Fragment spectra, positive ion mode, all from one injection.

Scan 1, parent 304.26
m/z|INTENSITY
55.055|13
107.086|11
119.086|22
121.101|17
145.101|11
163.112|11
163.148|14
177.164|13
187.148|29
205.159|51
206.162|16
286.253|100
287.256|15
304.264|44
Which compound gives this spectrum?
Fragments with one fitting formula: 55.055 C4H7+. Formula: undetermined. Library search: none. Eluted at 256 s.

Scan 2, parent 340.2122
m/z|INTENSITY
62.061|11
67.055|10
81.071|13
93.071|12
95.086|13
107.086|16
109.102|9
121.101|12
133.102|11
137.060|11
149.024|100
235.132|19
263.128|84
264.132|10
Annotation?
Fragments with one fitting formula: 107.086 C8H11+, 95.086 C7H11+, 81.071 C6H9+. Formula: undetermined. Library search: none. Eluted at 254 s.

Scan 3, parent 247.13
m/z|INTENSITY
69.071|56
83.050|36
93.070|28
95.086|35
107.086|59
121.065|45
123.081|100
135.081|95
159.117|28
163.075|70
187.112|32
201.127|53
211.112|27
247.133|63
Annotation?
Fragments with one fitting formula: 107.086 C8H11+, 95.086 C7H11+, 69.071 C5H9+. Formula: undetermined. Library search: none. Eluted at 259 s.

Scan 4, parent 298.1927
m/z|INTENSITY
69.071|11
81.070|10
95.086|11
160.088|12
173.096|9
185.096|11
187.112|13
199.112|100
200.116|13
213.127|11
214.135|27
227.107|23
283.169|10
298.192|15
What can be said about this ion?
Fragments with one fitting formula: 95.086 C7H11+, 81.070 C6H9+, 69.071 C5H9+. Formula: undetermined. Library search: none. Eluted at 264 s.

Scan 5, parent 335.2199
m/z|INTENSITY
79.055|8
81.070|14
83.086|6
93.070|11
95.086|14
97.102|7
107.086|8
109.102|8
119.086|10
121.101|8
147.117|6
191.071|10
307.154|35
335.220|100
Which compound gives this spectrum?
Fragments with one fitting formula: 95.086 C7H11+, 93.070 C7H9+, 81.070 C6H9+. Formula: undetermined. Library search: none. Eluted at 258 s.

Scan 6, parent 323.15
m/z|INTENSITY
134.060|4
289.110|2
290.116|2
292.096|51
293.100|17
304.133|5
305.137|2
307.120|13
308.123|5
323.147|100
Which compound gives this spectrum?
Tentative composition C20H20NO3+. What was isolated is the M+1 isotope of that ion. Eluted at 269 s.

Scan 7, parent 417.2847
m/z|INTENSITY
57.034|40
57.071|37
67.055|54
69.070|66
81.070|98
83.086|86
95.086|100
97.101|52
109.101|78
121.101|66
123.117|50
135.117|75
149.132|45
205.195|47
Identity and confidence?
Fragments with one fitting formula: 95.086 C7H11+, 83.086 C6H11+, 81.070 C6H9+. Formula: undetermined. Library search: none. Eluted at 269 s.

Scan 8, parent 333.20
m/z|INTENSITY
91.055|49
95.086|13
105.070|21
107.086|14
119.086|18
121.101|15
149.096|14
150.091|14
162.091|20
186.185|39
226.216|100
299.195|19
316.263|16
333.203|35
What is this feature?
Fragments with one fitting formula: 119.086 C9H11+, 105.070 C8H9+, 91.055 C7H7+. Formula: undetermined. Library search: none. Eluted at 263 s.

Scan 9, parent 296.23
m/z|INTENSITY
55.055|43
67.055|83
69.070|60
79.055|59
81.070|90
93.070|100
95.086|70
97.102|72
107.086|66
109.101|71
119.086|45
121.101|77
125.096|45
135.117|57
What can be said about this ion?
Ion formula C18H31O3+; adduct and structure open. What was isolated is the M+1 isotope of that ion. Eluted at 255 s.

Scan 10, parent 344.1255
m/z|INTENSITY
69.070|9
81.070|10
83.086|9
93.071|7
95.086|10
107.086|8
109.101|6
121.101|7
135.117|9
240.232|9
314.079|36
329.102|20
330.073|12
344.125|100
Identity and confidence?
Fragments with one fitting formula: 95.086 C7H11+, 83.086 C6H11+, 81.070 C6H9+. Formula: undetermined. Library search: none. Eluted at 270 s.

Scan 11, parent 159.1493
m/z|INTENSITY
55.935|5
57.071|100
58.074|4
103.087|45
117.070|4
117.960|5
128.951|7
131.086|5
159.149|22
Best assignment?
Fragments with one fitting formula: 103.087 C4H11N2O+, 57.071 C4H9+. Formula: undetermined. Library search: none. Eluted at 271 s.

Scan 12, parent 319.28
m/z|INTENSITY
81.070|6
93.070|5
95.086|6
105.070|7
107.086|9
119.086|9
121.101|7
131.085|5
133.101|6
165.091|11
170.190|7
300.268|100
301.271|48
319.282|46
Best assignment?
Fragments with one fitting formula: 119.086 C9H11+, 107.086 C8H11+, 105.070 C8H9+. Formula: undetermined. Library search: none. Eluted at 267 s.

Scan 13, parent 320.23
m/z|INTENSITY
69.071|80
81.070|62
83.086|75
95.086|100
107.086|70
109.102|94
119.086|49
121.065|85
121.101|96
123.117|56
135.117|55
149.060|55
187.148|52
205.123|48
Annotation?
Ion formula C20H31O3+; adduct and structure open. What was isolated is the M+1 isotope of that ion. Eluted at 262 s.

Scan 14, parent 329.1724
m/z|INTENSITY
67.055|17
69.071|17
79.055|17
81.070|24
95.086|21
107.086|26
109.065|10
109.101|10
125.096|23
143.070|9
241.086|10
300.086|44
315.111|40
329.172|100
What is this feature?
Fragments with one fitting formula: 107.086 C8H11+, 95.086 C7H11+, 81.070 C6H9+. Formula: undetermined. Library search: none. Eluted at 258 s.

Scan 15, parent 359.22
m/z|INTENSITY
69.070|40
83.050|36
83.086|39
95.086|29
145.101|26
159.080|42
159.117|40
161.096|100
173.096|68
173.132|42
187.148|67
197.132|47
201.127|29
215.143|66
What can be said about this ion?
Fragments with one fitting formula: 95.086 C7H11+, 83.086 C6H11+, 69.070 C5H9+. Formula: undetermined. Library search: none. Eluted at 266 s.

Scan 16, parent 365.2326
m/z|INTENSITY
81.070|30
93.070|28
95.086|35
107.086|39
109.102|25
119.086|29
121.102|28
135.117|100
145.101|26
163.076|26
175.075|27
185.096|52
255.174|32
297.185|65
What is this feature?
Fragments with one fitting formula: 107.086 C8H11+, 95.086 C7H11+, 81.070 C6H9+. Formula: undetermined. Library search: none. Eluted at 260 s.

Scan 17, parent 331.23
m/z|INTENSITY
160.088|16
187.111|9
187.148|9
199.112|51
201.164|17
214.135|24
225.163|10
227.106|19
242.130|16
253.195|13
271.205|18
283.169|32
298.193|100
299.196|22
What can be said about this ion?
Formula: undetermined. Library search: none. Eluted at 263 s.

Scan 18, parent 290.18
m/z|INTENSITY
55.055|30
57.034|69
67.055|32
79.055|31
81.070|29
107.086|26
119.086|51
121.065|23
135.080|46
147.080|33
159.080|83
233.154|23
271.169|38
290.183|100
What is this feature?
Fragments with one fitting formula: 79.055 C6H7+, 67.055 C5H7+, 57.034 C3H5O+. Formula: undetermined. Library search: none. Eluted at 258 s.

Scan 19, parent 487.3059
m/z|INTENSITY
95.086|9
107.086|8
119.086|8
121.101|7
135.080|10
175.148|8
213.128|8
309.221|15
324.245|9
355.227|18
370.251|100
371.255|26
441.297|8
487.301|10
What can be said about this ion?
Fragments with one fitting formula: 119.086 C9H11+, 107.086 C8H11+, 95.086 C7H11+. Formula: undetermined. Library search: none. Eluted at 261 s.

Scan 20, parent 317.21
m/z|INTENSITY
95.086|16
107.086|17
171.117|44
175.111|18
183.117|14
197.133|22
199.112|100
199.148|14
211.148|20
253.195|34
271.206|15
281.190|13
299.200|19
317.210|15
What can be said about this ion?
Fragments with one fitting formula: 107.086 C8H11+, 95.086 C7H11+. Formula: undetermined. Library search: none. Eluted at 257 s.

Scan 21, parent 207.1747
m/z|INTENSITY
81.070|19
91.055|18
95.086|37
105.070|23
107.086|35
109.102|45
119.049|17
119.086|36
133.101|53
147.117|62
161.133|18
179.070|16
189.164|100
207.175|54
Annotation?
Fragments with one fitting formula: 119.086 C9H11+, 109.102 C8H13+, 95.086 C7H11+. Formula: undetermined. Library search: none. Eluted at 256 s.

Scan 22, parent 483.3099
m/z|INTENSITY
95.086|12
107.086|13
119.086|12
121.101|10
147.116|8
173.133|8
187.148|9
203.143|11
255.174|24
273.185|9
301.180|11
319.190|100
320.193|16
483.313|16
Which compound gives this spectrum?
Fragments with one fitting formula: 119.086 C9H11+, 107.086 C8H11+, 95.086 C7H11+. Formula: undetermined. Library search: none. Eluted at 266 s.

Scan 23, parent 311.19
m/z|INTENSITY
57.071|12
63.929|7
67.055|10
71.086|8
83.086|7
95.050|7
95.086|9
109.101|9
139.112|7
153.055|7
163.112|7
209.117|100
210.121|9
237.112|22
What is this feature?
Fragments with one fitting formula: 109.101 C8H13+, 67.055 C5H7+, 57.071 C4H9+. Formula: undetermined. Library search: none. Eluted at 269 s.

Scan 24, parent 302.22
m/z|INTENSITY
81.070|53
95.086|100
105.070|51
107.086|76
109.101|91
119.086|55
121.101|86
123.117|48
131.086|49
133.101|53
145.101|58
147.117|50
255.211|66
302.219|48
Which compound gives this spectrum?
Tentative composition C20H29O2+. What was isolated is the M+1 isotope of that ion. Eluted at 261 s.

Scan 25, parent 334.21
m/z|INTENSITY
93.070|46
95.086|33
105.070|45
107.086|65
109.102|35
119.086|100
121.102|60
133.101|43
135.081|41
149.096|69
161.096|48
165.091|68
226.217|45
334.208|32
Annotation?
Tentative composition C20H29O4+. What was isolated is the M+1 isotope of that ion. Eluted at 264 s.

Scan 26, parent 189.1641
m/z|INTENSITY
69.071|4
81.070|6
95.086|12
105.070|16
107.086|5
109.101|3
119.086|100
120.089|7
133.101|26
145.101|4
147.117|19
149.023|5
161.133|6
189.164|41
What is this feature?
Fragments with one fitting formula: 119.086 C9H11+, 105.070 C8H9+, 95.086 C7H11+. Formula: undetermined. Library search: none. Eluted at 257 s.

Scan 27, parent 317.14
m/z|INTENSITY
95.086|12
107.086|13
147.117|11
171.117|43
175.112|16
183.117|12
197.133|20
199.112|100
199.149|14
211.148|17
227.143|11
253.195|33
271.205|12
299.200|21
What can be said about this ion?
Fragments with one fitting formula: 107.086 C8H11+, 95.086 C7H11+. Formula: undetermined. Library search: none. Eluted at 256 s.

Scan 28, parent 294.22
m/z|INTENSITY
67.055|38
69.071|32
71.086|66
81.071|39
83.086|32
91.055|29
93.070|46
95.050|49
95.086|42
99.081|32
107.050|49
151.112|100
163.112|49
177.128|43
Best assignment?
Fragments with one fitting formula: 95.086 C7H11+, 93.070 C7H9+, 71.086 C5H11+. Formula: undetermined. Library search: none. Eluted at 270 s.

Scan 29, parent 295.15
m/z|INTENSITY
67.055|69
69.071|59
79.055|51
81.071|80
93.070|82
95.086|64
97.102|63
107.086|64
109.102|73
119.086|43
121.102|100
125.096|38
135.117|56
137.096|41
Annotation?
Fragments with one fitting formula: 109.102 C8H13+, 93.070 C7H9+, 81.071 C6H9+. Formula: undetermined. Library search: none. Eluted at 254 s.

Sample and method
Organism or sample type: Euphorbiaceae
MS platform: Q-Exactive Plus
Preparation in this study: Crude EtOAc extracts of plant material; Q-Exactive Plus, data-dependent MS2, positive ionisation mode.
Method: Q-Exactive Plus, ddMS2, positive mode
Setting: New Caledonia
Extract: ethyl acetate
Material: plant crude extract
Data set: New Caledonian Euphorbiaceae part1
Keywords: euphorbiaceae, new-caledonia
